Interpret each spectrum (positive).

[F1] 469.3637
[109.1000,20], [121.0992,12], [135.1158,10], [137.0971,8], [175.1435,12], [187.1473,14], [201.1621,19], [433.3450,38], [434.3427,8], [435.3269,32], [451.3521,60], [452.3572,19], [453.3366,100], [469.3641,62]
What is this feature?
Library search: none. No formula scored well. Losses from the precursor: H2O to 451.3521. Low-mass fragments fit 135.1158 C10H15+, 109.1000 C8H13+. Eluted at 11.1 min.

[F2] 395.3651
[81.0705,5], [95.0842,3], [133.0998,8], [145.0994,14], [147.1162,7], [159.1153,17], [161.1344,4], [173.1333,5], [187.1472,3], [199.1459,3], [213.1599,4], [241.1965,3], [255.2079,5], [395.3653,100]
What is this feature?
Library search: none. No formula scored well. Low-mass fragments fit 159.1153 C12H15+, 147.1162 C11H15+, 133.0998 C10H13+, 95.0842 C7H11+. Eluted at 11.1 min.

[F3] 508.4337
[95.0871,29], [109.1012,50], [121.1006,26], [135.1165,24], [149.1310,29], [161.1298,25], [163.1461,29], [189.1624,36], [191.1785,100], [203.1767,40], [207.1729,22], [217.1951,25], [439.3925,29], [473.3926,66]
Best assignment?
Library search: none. No formula scored well. Low-mass fragments fit 135.1165 C10H15+, 109.1012 C8H13+. Eluted at 11.1 min.

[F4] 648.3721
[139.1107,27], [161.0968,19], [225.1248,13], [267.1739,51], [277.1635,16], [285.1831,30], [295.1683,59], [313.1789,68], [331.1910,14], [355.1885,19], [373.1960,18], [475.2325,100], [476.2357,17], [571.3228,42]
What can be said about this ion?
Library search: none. No formula scored well. Low-mass fragments fit 139.1107 C9H15O+. Eluted at 11.2 min.

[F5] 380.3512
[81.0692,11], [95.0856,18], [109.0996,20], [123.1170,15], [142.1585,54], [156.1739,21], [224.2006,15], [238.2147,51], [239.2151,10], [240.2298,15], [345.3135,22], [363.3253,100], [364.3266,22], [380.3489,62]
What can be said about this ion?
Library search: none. No formula scored well. Losses from the precursor: NH3 to 363.3253, H2O + NH3 to 345.3135. Low-mass fragments fit 156.1739 C10H22N+, 142.1585 C9H20N+, 95.0856 C7H11+, 81.0692 C6H9+. Eluted at 11.2 min.

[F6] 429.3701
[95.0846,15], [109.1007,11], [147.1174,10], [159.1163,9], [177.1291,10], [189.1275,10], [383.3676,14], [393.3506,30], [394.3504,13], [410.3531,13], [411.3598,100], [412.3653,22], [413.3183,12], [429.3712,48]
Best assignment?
C29H49O2+; most likely C29H48O2 as [M+H]+. No structure assigned. Estimated probability 0.79. Eluted at 11.2 min.
Possible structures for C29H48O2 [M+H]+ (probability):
  CCC(CCC(C)C1CCC2C3C(=O)C=C4CC(O)CCC4(C)C3CCC12C)C(C)C, p=6%
  CCC(CCC(C)C1CCC2C3C(C=O)=C4CC(O)CCC4(C)C3CCC12C)C(C)C, p=6%
  Stigmastane-3,6-dione, CCC(CCC(C)C1CCC2C3CC(=O)C4CC(=O)CCC4(C)C3CCC12C)C(C)C, p=4%
  something else, p=84%
Peak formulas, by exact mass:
  95.0846 = C7H11+
  109.1007 = C8H13+
  159.1163 = C12H15+
  393.3506 = C29H45+ loss of 2 H2O
  410.3531 = C29H46O+•
  411.3598 = C29H47O+ loss of H2O
  429.3712 = C29H49O2+ (precursor)

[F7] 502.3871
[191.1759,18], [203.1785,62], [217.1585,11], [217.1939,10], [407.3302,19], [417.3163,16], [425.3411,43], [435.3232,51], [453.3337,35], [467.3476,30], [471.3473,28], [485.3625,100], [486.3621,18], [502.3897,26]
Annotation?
Tentative composition C31H52NO4+. Another ion of the same compound would help confirm this. Eluted at 11.2 min.

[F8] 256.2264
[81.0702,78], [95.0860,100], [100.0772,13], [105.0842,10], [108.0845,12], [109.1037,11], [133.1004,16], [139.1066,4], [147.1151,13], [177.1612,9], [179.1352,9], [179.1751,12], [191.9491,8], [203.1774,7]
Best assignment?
The ion is C15H30NO2+. Eluted at 11.2 min.

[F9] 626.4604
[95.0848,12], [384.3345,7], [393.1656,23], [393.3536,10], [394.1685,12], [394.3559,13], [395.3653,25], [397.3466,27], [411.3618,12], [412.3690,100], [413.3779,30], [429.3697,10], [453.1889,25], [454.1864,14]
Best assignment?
Tentative composition C35H64NO8+. A better scan would help confirm this. Eluted at 11.2 min.

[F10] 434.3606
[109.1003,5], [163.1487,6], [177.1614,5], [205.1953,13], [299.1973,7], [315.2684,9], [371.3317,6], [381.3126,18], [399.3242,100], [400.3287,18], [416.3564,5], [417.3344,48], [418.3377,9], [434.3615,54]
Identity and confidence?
Tentative composition C27H48NO3+. Another ion of the same compound would help confirm this. Estimated probability 0.82. Eluted at 11.3 min.
Peak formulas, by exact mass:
  109.1003 = C8H13+
  381.3126 = C27H41O+ loss of 2 H2O + NH3
  399.3242 = C27H43O2+ loss of H2O + NH3
  417.3344 = C27H45O3+ loss of NH3
  434.3615 = C27H48NO3+ (precursor)

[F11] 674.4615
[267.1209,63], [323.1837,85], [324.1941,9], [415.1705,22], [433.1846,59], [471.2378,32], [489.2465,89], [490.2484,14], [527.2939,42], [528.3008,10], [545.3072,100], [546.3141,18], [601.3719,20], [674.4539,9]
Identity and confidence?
Likely CC(C)(C)c1cc(CCC(=O)OCC(CO)(CO)COC(=O)CCc2cc(C(C)(C)C)c(O)c(C(C)(C)C)c2)cc(C(C)(C)C)c1O (C39H60O8, [M+NH4]+). Class: Benzene and substituted derivatives. Estimated probability 0.72. Eluted at 11.3 min.
Possible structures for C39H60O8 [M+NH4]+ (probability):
  CC(C)(C)c1cc(CCC(=O)OCC(CO)(CO)COC(=O)CCc2cc(C(C)(C)C)c(O)c(C(C)(C)C)c2)cc(C(C)(C)C)c1O, p=72%
  something else, p=28%
Peak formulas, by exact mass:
  267.1209 = C14H19O5+
  323.1837 = C18H27O5+
  324.1941 = C21H26NO2+
  433.1846 = C23H29O8+
  489.2465 = C27H37O8+ loss of C12H27N
  545.3072 = C31H45O8+ loss of C8H19N
  546.3141 = C31H46O8+•
  601.3719 = C35H53O8+ loss of C4H11N
  674.4539 = C39H64NO8+ (precursor)

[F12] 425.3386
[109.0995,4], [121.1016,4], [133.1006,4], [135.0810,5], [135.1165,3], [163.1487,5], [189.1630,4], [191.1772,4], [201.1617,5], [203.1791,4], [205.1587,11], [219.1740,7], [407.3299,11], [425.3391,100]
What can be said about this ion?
The ion is C29H45O2+. A better scan would help confirm this. Eluted at 11.4 min.

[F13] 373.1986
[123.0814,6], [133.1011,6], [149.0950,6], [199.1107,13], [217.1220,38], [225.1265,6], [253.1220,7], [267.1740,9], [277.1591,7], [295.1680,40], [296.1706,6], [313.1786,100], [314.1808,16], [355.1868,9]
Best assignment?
C22H29O5+; most likely C22H28O5 as [M+H]+. No structure assigned. Estimated probability 0.83. Eluted at 11.4 min.
Peak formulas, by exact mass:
  133.1011 = C10H13+
  149.0950 = C10H13O+
  199.1107 = C14H15O+ loss of C8H14O4
  225.1265 = C16H17O+ loss of C6H12O4
  295.1680 = C20H23O2+ loss of C2H6O3
  313.1786 = C20H25O3+ loss of C2H4O2
  355.1868 = C22H27O4+ loss of H2O

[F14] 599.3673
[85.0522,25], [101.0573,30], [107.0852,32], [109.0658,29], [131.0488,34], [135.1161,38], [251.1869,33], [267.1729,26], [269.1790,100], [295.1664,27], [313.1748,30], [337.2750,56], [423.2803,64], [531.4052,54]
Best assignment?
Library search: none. No formula scored well. Low-mass fragments fit 135.1161 C10H15+, 107.0852 C8H11+. Eluted at 11.4 min.

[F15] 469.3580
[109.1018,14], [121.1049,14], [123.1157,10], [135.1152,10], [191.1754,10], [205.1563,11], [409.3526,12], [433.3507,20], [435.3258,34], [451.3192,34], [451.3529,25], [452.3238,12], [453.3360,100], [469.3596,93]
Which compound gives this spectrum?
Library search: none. No formula scored well. Low-mass fragments fit 135.1152 C10H15+, 123.1157 C9H15+. Eluted at 11.4 min.

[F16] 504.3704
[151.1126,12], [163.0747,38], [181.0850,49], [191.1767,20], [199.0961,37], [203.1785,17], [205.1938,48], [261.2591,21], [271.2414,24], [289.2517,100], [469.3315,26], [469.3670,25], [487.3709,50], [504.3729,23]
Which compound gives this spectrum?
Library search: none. No formula scored well. Losses from the precursor: H2O + NH3 to 469.3315. Eluted at 11.4 min.

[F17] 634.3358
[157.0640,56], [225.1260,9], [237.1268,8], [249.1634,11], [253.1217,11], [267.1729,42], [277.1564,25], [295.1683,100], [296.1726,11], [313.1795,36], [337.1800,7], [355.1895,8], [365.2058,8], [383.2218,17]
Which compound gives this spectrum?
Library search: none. Formula candidates: C32H53NNaO8S+, score 0.12. Eluted at 11.4 min.

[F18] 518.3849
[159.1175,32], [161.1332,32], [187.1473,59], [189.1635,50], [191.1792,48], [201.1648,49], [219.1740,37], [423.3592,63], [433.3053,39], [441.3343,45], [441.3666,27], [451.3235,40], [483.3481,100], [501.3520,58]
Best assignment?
Tentative composition C28H56NO5S+. Estimated probability 0.57. Eluted at 11.4 min.
Peak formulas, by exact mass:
  187.1473 = C14H19+
  189.1635 = C14H21+
  201.1648 = C12H25S+
  483.3481 = C28H51O4S+ loss of H2O + NH3

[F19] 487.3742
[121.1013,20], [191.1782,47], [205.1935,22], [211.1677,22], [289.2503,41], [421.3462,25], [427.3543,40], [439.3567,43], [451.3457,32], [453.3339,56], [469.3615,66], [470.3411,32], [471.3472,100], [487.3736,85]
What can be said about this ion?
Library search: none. No formula scored well. Losses from the precursor: H2O to 469.3615, C2H4O2 to 427.3543. Eluted at 11.5 min.

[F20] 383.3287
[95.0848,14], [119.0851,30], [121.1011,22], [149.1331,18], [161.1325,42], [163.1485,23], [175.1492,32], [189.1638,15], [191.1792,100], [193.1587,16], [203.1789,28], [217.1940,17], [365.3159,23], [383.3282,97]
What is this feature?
The ion is C27H43O+. Possibly formed in the source. Eluted at 11.5 min.

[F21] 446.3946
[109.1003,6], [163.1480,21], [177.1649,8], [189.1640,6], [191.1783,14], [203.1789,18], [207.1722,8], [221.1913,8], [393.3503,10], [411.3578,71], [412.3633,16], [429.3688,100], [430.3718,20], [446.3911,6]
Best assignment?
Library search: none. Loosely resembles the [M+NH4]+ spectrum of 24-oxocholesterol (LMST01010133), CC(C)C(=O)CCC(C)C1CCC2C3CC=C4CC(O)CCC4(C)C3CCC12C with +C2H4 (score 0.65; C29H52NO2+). No formula scored well. Losses from the precursor: NH3 to 429.3688, H2O + NH3 to 411.3578. Low-mass fragments fit 109.1003 C8H13+. Eluted at 11.5 min.

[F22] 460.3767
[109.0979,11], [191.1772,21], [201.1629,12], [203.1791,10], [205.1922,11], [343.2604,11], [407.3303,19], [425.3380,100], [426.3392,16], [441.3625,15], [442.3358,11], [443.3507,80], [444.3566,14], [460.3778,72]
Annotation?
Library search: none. Formula candidates: C29H50NO3+, score 0.95. The first would be C29H49NO3 as [M+H]+. If C29H50NO3+: peaks explained: 443.3507 C29H47O3+, 425.3380 C29H45O2+, 343.2604 C23H35O2+, 201.1629 C15H21+. Losses from the precursor: NH3 to 443.3507, H2O + NH3 to 425.3380. Eluted at 11.6 min.

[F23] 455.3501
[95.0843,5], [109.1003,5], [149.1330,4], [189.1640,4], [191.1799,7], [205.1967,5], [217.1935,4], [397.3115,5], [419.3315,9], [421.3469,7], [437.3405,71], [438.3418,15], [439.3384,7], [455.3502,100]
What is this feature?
C30H47O3+; most likely C30H46O3 as [M+H]+. No structure assigned. A better scan would help confirm this. Estimated probability 0.80. Eluted at 11.6 min.
Peak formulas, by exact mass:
  95.0843 = C7H11+
  109.1003 = C8H13+
  217.1935 = C16H25+
  437.3405 = C30H45O2+ loss of H2O
  455.3502 = C30H47O3+ (precursor)

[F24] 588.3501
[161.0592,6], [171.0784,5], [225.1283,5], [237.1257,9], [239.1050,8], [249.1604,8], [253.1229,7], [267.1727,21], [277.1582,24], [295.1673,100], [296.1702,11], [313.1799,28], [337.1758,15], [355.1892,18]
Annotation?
Tentative composition C33H50NO8+. Estimated probability 0.82. Eluted at 11.6 min.
Peak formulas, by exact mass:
  161.0592 = C10H9O2+
  171.0784 = C12H11O+
  237.1257 = C17H17O+
  239.1050 = C16H15O2+
  267.1727 = C19H23O+
  295.1673 = C20H23O2+
  313.1799 = C23H23N+•
  355.1892 = C22H27O4+

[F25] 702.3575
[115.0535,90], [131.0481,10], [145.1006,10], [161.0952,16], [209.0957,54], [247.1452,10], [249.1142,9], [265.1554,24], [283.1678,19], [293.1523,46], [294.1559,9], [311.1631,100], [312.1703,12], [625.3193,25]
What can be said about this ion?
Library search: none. No formula scored well. Low-mass fragments fit 145.1006 C11H13+, 115.0535 C9H7+. Eluted at 11.6 min.

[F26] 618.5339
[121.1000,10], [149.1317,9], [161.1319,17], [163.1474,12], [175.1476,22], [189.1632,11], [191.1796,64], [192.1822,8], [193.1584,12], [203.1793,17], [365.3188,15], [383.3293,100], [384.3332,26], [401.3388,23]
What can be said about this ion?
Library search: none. No formula scored well. Low-mass fragments fit 163.1474 C12H19+, 161.1319 C12H17+. Eluted at 11.6 min.

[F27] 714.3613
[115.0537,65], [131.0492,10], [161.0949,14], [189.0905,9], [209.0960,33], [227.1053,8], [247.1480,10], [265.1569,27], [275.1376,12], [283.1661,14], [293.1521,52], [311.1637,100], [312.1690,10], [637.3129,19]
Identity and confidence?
Tentative composition C42H52NO9+. Estimated probability 0.84. Eluted at 11.6 min.
Peak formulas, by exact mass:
  115.0537 = C9H7+
  131.0492 = C9H7O+
  161.0949 = C11H13O+
  189.0905 = C12H13O2+
  227.1053 = C15H15O2+
  265.1569 = C19H21O+
  283.1661 = C19H23O2+
  293.1521 = C20H21O2+
  311.1637 = C23H21N+•
  637.3129 = C40H45O7+ loss of C2H7NO2

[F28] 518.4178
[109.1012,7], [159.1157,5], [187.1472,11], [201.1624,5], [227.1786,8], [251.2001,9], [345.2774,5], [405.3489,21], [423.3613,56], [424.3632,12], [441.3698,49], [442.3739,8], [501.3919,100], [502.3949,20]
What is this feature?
Tentative composition C32H56NO4+. This spectrum alone may not be enough to confirm it. Estimated probability 0.64. Eluted at 11.7 min.
Peak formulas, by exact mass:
  109.1012 = C8H13+
  159.1157 = C12H15+
  187.1472 = C14H19+
  201.1624 = C15H21+
  227.1786 = C17H23+
  251.2001 = C16H27O2+
  345.2774 = C23H37O2+ loss of C9H19NO2
  405.3489 = C30H45+ loss of C2H11NO4
  423.3613 = C30H47O+ loss of C2H9NO3
  441.3698 = C30H49O2+ loss of C2H7NO2
  501.3919 = C32H53O4+ loss of NH3

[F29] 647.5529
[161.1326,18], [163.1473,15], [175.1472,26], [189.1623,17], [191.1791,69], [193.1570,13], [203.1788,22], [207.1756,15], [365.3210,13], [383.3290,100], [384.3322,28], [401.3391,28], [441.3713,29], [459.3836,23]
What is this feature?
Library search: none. No formula scored well. Low-mass fragments fit 163.1473 C12H19+. Eluted at 11.7 min.

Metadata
Species: Euphorbia abdelkuri
Instrument: maXis
Sample metadata: method: LC-MS/MS reverse phase C18, ESI positive, qTOF maXis II; extract: ethyl acetate then acetonitrile; material: whole plant, pooled specimens; setting: botanical garden greenhouse
Data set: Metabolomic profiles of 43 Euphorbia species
